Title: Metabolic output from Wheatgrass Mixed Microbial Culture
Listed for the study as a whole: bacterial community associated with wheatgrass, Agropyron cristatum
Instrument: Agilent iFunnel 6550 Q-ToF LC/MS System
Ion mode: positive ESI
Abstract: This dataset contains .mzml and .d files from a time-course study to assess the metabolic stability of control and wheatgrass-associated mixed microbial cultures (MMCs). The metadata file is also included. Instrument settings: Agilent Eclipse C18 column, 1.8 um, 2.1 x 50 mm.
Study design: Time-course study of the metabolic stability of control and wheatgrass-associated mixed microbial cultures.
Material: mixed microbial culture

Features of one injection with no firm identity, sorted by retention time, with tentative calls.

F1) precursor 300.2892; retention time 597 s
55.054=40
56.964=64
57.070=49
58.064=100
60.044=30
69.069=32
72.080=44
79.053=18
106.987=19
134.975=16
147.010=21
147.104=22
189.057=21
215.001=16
Tentative composition C18H38NO2+.

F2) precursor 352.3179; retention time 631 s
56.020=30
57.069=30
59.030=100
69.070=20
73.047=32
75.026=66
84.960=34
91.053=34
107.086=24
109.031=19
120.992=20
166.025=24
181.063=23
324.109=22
Ion formula C20H43NNaO2+; adduct and structure open. Another ion of the same compound would help confirm this. Some main peaks are unassigned, so the spectrum may be mixed.

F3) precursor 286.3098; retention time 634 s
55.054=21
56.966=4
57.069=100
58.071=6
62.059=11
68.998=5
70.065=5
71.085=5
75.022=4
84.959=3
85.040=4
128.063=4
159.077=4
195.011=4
Likely formula C18H39NO ([M+H]+, ion C18H40NO+). (p = 0.83).
Peak assignments: 55.054 = C4H7+ | 57.069 = C4H9+ | 62.059 = C2H8NO+ | 70.065 = C4H8N+ | 71.085 = C5H11+

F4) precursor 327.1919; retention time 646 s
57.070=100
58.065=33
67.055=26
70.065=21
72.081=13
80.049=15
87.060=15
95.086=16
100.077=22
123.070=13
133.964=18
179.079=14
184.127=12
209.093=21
Low-mass fragments fit 95.086 C7H11+, 80.049 C5H6N+, 72.081 C4H10N+, 70.065 C4H8N+, 67.055 C5H7+, 58.065 C3H8N+, 57.070 C4H9+. Often a marker: 70.065 (proline immonium); isomers are possible. Ranked ion formulas (unconfirmed): C16H27N2O5+ 0.12.

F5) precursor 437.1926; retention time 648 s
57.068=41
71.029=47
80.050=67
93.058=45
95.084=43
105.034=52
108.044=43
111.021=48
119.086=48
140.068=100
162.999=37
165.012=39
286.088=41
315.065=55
Low-mass fragments fit 119.086 C9H11+, 80.050 C5H6N+.

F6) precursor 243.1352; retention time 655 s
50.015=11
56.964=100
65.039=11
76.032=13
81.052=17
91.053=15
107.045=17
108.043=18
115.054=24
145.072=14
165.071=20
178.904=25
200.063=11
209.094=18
Low-mass fragments fit 65.039 C5H5+.

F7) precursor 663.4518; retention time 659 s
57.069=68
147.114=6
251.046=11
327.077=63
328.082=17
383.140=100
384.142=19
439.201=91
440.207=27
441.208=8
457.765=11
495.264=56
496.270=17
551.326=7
[M+H]+ of C42H63O4P; probably Tris(2,4-di-tert-butylphenyl)phosphate, CC(C)(C)c1ccc(OP(=O)(Oc2ccc(C(C)(C)C)cc2C(C)(C)C)Oc2ccc(C(C)(C)C)cc2C(C)(C)C)c(C(C)(C)C)c1 or a near isomer. (p = 0.75).
Ranked candidates for C42H63O4P [M+H]+: Tris(2,4-di-tert-butylphenyl)phosphate, CC(C)(C)c1ccc(OP(=O)(Oc2ccc(C(C)(C)C)cc2C(C)(C)C)Oc2ccc(C(C)(C)C)cc2C(C)(C)C)c(C(C)(C)C)c1, p=40% | tris(3,5-ditert-butylphenyl) phosphate, CC(C)(C)c1cc(OP(=O)(Oc2cc(C(C)(C)C)cc(C(C)(C)C)c2)Oc2cc(C(C)(C)C)cc(C(C)(C)C)c2)cc(C(C)(C)C)c1, p=3% | not listed, p=57%
Peak assignments: 57.069 = C4H9+ | 251.046 = C12H12O4P+ | 327.077 = C18H16O4P+ | 383.140 = C22H24O4P+ | 439.201 = C26H32O4P+ | 495.264 = C30H40O4P+ | 551.326 = C34H48O4P+

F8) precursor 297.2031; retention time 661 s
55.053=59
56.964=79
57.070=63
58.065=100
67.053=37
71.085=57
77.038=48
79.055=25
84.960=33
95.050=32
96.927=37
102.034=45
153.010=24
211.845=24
Low-mass fragments fit 95.050 C6H7O+, 77.038 C6H5+, 67.053 C5H7+, 58.065 C3H8N+, 57.070 C4H9+, 55.053 C4H7+.

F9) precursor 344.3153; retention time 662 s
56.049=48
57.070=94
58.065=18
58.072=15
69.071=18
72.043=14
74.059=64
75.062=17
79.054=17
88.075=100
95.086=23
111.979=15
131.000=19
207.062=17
Likely formula C20H41NO3 ([M+H]+, ion C20H42NO3+). (p = 0.71).
Peak assignments: 56.049 = C3H6N+ | 57.070 = C4H9+ | 58.065 = C3H8N+ | 69.071 = C5H9+ | 74.059 = C3H8NO+ | 79.054 = C6H7+ | 88.075 = C4H10NO+ | 95.086 = C7H11+

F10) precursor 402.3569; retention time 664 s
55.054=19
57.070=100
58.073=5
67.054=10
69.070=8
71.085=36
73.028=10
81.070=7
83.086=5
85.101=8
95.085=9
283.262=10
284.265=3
Tentative composition C23H48NO4+. (p = 0.84).
Peak assignments: 55.054 = C4H7+ | 57.070 = C4H9+ | 67.054 = C5H7+ | 69.070 = C5H9+ | 71.085 = C5H11+ | 73.028 = C3H5O2+ | 81.070 = C6H9+ | 83.086 = C6H11+ | 85.101 = C6H13+ | 95.085 = C7H11+ | 283.262 = C18H35O2+

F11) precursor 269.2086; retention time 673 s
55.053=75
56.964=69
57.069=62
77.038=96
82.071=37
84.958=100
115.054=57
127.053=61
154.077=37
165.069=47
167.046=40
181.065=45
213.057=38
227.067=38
Tentative composition C14H30NaO3+. Some main peaks are unassigned, so the spectrum may be mixed.

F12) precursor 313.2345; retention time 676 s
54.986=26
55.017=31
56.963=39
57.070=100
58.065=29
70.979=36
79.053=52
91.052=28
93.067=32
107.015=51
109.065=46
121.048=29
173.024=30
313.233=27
Low-mass fragments fit 109.065 C7H9O+, 58.065 C3H8N+, 57.070 C4H9+, 55.017 C3H3O+.

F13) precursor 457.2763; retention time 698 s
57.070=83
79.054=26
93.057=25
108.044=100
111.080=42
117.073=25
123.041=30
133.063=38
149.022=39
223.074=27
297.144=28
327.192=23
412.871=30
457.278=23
Low-mass fragments fit 108.044 C6H6NO+, 79.054 C6H7+, 57.070 C4H9+.

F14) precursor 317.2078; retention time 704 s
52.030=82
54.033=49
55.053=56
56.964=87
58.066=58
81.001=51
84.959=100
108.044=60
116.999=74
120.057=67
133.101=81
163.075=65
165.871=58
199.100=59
Low-mass fragments fit 133.101 C10H13+, 58.066 C3H8N+, 54.033 C3H4N+.

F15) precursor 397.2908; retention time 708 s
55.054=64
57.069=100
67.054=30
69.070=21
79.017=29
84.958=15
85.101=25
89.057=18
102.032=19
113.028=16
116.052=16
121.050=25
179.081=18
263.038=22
Low-mass fragments fit 85.101 C6H13+, 79.017 C5H3O+, 69.070 C5H9+, 67.054 C5H7+, 55.054 C4H7+.

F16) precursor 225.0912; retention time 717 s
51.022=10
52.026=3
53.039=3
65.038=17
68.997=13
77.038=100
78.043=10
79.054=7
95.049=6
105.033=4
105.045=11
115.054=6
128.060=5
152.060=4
Tentatively Dibenzoylmethane, O=C(CC(=O)c1ccccc1)c1ccccc1 (C15H12O2, [M+H]+). (p = 0.51).
Ranked candidates for C15H12O2 [M+H]+: Dibenzoylmethane, O=C(CC(=O)c1ccccc1)c1ccccc1, p=51% | not listed, p=49%
Peak assignments: 51.022 = C4H3+ | 65.038 = C5H5+ | 68.997 = C3HO2+ | 77.038 = C6H5+ | 79.054 = C6H7+ | 95.049 = C6H7O+ | 105.033 = C7H5O+ | 115.054 = C9H7+

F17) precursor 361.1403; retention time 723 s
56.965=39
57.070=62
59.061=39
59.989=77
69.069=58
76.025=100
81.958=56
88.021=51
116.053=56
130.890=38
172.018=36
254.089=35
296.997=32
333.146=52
Losses from the precursor: CO to 333.146. Low-mass fragments fit 69.069 C5H9+, 59.061 C2H7N2+, 57.070 C4H9+.

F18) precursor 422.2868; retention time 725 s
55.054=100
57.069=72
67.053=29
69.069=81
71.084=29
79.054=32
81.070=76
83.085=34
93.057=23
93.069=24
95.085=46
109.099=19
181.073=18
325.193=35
Low-mass fragments fit 95.085 C7H11+, 83.085 C6H11+, 81.070 C6H9+, 79.054 C6H7+, 69.069 C5H9+, 67.053 C5H7+, 57.069 C4H9+, 55.054 C4H7+.

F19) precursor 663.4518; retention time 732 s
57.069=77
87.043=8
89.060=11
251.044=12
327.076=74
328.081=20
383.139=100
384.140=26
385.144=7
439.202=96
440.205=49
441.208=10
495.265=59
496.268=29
[M+H]+ of C42H63O4P; probably Tris(2,4-di-tert-butylphenyl)phosphate, CC(C)(C)c1ccc(OP(=O)(Oc2ccc(C(C)(C)C)cc2C(C)(C)C)Oc2ccc(C(C)(C)C)cc2C(C)(C)C)c(C(C)(C)C)c1 or a near isomer. Likely class: Organic phosphoric acids and derivatives. (p = 0.75).
Ranked candidates for C42H63O4P [M+H]+: Tris(2,4-di-tert-butylphenyl)phosphate, CC(C)(C)c1ccc(OP(=O)(Oc2ccc(C(C)(C)C)cc2C(C)(C)C)Oc2ccc(C(C)(C)C)cc2C(C)(C)C)c(C(C)(C)C)c1, p=40% | tris(3,5-ditert-butylphenyl) phosphate, CC(C)(C)c1cc(OP(=O)(Oc2cc(C(C)(C)C)cc(C(C)(C)C)c2)Oc2cc(C(C)(C)C)cc(C(C)(C)C)c2)cc(C(C)(C)C)c1, p=3% | not listed, p=57%
Peak assignments: 57.069 = C4H9+ | 327.076 = C18H16O4P+ | 383.139 = C22H24O4P+ | 439.202 = C26H32O4P+ | 495.265 = C30H40O4P+

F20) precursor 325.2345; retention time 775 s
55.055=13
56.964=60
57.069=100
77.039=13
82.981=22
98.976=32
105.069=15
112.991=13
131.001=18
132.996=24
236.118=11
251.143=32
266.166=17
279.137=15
Low-mass fragments fit 105.069 C8H9+, 77.039 C6H5+, 57.069 C4H9+, 55.055 C4H7+.

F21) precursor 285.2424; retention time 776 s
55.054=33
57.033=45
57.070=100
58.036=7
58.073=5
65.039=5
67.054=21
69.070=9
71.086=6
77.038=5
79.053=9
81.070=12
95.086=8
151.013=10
Likely formula C17H32O3 ([M+H]+, ion C17H33O3+). (p = 0.71).
Peak assignments: 55.054 = C4H7+ | 57.033 = C3H5O+ | 57.070 = C4H9+ | 65.039 = C5H5+ | 67.054 = C5H7+ | 69.070 = C5H9+ | 71.086 = C5H11+ | 77.038 = C6H5+ | 79.053 = C6H7+ | 81.070 = C6H9+ | 95.086 = C7H11+

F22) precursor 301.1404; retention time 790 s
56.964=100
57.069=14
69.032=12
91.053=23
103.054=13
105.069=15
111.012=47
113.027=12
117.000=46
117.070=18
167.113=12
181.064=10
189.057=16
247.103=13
Tentative composition C16H22NaO4+. Some main peaks are unassigned, so the spectrum may be mixed.

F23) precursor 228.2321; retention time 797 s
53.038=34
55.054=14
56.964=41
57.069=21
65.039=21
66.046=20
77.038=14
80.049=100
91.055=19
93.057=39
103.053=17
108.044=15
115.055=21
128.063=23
Ion formula C14H30NO+; adduct and structure open. A better scan would help confirm this.

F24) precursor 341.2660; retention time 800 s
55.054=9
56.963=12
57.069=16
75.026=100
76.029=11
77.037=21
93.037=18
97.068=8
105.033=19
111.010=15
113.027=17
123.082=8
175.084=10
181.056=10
Low-mass fragments fit 55.054 C4H7+.

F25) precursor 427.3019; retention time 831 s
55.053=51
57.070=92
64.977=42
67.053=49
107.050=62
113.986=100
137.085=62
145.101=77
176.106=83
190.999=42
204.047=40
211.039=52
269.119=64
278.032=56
Low-mass fragments fit 145.101 C11H13+, 67.053 C5H7+, 57.070 C4H9+, 55.053 C4H7+.

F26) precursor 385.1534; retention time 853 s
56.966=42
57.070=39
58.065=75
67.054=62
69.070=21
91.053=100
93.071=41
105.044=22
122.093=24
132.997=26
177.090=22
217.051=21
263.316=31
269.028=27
Low-mass fragments fit 69.070 C5H9+, 67.054 C5H7+, 58.065 C3H8N+, 57.070 C4H9+.

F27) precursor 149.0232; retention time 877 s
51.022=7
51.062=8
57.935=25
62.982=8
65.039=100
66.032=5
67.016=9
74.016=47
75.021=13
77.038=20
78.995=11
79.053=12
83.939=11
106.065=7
Tentative composition C8H5O3+. (p = 0.90).
Peak assignments: 51.022 = C4H3+ | 65.039 = C5H5+ | 77.038 = C6H5+

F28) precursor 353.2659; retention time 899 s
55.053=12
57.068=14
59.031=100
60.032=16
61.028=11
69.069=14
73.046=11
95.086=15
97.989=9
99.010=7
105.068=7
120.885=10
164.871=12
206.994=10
Low-mass fragments fit 69.069 C5H9+, 61.028 C2H5O2+.

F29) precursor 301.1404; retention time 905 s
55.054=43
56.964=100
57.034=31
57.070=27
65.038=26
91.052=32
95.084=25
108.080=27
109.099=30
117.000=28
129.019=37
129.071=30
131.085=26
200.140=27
Tentative composition C16H22NaO4+.
